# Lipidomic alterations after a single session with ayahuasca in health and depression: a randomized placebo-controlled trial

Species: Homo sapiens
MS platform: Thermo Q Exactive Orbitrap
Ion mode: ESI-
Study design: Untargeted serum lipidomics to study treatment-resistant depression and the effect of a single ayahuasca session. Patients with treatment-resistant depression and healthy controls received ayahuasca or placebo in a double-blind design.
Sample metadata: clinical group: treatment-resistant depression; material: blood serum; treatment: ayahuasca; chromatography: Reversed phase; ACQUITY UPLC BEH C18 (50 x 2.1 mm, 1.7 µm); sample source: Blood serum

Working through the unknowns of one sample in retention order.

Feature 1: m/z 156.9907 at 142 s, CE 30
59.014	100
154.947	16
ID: Mass differences fit H3PO4 to 59.014. Low-mass fragments fit 59.014 C2H3O2-. The spectrum may be mixed.

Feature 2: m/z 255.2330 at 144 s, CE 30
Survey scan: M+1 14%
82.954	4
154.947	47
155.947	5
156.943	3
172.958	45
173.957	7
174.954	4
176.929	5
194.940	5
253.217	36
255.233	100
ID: C16H31O2-; most likely C16H32O2 as [M-H]-. No structure assigned.

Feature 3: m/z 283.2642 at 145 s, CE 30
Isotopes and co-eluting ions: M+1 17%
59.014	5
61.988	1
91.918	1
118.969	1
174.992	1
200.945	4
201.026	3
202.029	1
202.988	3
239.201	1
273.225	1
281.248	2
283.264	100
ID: Composition C18H35O2-; not identified further.

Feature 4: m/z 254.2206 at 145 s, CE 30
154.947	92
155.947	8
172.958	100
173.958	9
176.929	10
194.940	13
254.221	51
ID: Likely inorganic or metal-containing ion. The spectrum may be mixed.

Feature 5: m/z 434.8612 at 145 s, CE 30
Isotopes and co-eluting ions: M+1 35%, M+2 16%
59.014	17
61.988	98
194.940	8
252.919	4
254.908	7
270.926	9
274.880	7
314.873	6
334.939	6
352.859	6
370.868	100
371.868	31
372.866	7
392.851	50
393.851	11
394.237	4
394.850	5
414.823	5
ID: Likely inorganic or metal-containing ion.

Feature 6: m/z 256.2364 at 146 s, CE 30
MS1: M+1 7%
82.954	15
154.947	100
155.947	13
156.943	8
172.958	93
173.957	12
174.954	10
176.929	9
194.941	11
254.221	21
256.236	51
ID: Composition C16H31O2-; not identified further. What was isolated is the M+1 isotope of that ion.

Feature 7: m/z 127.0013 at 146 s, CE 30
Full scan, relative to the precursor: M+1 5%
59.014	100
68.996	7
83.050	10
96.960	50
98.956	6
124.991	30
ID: Low-mass fragments fit 59.014 C2H3O2-.

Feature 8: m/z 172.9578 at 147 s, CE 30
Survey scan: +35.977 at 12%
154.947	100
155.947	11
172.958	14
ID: Mass differences fit H2O to 154.947. Tentative formulas, best first: C5H2ClN2OS- 0.41.
